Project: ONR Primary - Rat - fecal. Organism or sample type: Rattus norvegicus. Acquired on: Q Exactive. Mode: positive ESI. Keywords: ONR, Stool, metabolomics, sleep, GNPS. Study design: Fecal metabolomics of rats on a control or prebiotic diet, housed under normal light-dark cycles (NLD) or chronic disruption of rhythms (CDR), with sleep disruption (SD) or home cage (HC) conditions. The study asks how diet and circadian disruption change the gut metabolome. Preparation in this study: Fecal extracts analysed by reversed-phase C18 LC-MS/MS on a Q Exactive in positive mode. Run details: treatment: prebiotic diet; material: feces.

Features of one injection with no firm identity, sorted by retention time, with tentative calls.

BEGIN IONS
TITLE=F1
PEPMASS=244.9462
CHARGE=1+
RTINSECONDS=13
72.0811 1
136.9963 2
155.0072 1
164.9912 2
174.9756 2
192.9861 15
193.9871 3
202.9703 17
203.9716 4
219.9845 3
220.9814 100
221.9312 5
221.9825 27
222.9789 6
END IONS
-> Reads as inorganic or metal-containing ion. (p = 0.80)

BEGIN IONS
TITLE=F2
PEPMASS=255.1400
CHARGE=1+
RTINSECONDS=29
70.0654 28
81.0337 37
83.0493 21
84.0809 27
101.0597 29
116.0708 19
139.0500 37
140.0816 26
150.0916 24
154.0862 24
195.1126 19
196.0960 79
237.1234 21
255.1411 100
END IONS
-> Low-mass fragments fit 101.0597 C5H9O2+, 83.0493 C5H7O+, 81.0337 C5H5O+.

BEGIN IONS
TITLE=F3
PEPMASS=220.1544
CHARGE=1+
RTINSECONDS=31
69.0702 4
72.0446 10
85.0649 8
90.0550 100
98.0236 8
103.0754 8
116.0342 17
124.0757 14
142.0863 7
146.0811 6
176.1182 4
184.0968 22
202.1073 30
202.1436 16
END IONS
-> C10H22NO4+; most likely C10H21NO4 as [M+H]+. No structure assigned. This scan alone may not settle the call. (p = 0.90).
Assigned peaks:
- 72.0446 = C3H6NO+
- 85.0649 = C5H9O+
- 90.0550 = C3H8NO2+
- 98.0236 = C4H4NO2+
- 103.0754 = C5H11O2+
- 116.0342 = C4H6NO3+
- 124.0757 = C7H10NO+
- 142.0863 = C7H12NO2+
- 146.0811 = C6H12NO3+
- 202.1436 = C10H20NO3+

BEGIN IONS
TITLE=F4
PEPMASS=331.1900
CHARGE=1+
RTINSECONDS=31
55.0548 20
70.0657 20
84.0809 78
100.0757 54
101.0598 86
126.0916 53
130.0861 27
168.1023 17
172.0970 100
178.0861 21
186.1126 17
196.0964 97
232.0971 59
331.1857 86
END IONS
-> Low-mass fragments fit 168.1023 C9H14NO2+, 130.0861 C6H12NO2+, 126.0916 C7H12NO+, 101.0598 C5H9O2+, 100.0757 C5H10NO+, 84.0809 C5H10N+, 70.0657 C4H8N+, 55.0548 C4H7+.

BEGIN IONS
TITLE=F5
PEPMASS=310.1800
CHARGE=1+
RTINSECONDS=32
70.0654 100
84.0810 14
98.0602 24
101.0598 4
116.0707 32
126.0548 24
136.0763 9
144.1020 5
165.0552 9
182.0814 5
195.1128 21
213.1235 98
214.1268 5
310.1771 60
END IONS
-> Low-mass fragments fit 144.1020 C7H14NO2+, 136.0763 C8H10NO+, 126.0548 C6H8NO2+, 116.0707 C5H10NO2+, 98.0602 C5H8NO+, 84.0810 C5H10N+, 70.0654 C4H8N+.

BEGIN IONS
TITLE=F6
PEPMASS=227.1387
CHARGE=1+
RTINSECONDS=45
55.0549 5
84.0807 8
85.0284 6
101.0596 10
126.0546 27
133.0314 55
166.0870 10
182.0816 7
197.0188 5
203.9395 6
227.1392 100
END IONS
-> Composition C11H19N2O3+; not identified further. This ion alone may not settle the call. (p = 0.94).
Assigned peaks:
- 55.0549 = C4H7+
- 84.0807 = C5H10N+
- 85.0284 = C4H5O2+
- 101.0596 = C5H9O2+
- 126.0546 = C6H8NO2+
- 166.0870 = C9H12NO2+
- 182.0816 = C9H12NO3+
- 227.1392 = C11H19N2O3+ precursor

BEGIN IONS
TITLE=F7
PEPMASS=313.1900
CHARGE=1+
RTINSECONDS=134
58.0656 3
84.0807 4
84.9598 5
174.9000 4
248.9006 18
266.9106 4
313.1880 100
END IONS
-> Low-mass fragments fit 84.0807 C5H10N+, 58.0656 C3H8N+.

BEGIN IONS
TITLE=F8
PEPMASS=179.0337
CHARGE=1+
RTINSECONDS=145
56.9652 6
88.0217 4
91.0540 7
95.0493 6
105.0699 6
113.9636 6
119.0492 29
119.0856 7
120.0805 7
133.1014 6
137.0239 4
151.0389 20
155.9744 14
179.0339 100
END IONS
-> Neutral losses: CO to 151.0389, C2H2O to 137.0239. Low-mass fragments fit 91.0540 C7H7+.

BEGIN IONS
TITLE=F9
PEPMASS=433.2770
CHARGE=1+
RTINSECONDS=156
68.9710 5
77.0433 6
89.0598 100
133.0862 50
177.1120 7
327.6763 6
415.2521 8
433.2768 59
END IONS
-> Low-mass fragments fit 133.0862 C6H13O3+, 89.0598 C4H9O2+. Tentative formulas, best first: C20H42NaO8+ (67% of fragment height).

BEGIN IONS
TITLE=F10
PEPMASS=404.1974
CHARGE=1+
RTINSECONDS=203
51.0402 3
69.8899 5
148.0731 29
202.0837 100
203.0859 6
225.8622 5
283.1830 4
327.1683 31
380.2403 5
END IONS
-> Tentative formulas, best first: C19H31N3NaO3S+ (75% of fragment height).

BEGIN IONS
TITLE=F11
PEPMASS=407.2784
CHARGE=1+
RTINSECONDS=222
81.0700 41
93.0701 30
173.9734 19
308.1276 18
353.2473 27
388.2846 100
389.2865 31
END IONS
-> C24H39O5+; most likely C24H38O5 as [M+H]+. No structure assigned.

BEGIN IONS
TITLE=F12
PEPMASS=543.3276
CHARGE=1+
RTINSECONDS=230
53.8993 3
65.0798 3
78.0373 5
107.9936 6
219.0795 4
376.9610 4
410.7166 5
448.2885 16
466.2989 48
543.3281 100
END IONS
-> Tentative formulas, best first: C28H51N2O4S2+ (69% of fragment height).

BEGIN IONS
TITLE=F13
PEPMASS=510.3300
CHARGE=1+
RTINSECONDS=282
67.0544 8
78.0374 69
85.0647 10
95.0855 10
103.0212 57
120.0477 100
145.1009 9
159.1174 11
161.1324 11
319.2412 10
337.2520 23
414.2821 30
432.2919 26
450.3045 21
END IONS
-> Low-mass fragments fit 161.1324 C12H17+, 159.1174 C12H15+, 145.1009 C11H13+, 95.0855 C7H11+, 85.0647 C5H9O+, 67.0544 C5H7+.

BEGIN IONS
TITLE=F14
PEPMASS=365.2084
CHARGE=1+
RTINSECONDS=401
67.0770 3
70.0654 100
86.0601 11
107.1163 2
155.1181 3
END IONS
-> Low-mass fragments fit 86.0601 C4H8NO+, 70.0654 C4H8N+.

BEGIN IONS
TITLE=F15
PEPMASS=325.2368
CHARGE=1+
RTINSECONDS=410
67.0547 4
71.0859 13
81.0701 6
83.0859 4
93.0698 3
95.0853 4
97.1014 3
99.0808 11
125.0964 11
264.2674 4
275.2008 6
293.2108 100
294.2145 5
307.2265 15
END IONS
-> A weak lead: FA 18:3;O2 methyl ester, C19H32O4, [M+H]+. (p = 0.67).
Assigned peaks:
- 71.0859 = C5H11+
- 81.0701 = C6H9+
- 95.0853 = C7H11+
- 99.0808 = C6H11O+
- 125.0964 = C8H13O+
- 275.2008 = C18H27O2+
- 293.2108 = C18H29O3+
- 307.2265 = C19H31O3+

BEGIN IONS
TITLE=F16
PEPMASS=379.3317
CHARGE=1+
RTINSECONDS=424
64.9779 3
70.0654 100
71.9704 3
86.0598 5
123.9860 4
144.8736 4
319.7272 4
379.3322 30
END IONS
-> Tentative composition C23H43N2O2+. (p = 0.82).
Assigned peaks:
- 70.0654 = C4H8N+
- 86.0598 = C4H8NO+
- 379.3322 = C23H43N2O2+ precursor

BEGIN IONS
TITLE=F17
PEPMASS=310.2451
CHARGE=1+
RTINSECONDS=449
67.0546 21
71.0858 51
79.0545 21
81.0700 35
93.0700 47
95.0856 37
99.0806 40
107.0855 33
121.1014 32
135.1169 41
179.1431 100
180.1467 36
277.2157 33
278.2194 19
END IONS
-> A weak lead: FA 18:3;O methyl ester, C19H32O3, [M+H]+. What was isolated is the M+1 isotope of that ion. (p = 0.59)

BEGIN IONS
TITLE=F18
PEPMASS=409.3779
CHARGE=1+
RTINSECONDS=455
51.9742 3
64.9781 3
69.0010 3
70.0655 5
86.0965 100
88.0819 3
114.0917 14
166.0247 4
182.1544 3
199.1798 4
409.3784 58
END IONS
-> Tentative composition C25H49N2O2+. (p = 0.65).
Assigned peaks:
- 70.0655 = C4H8N+
- 86.0965 = C5H12N+
- 114.0917 = C6H12NO+
- 199.1798 = C11H23N2O+
- 409.3784 = C25H49N2O2+ precursor
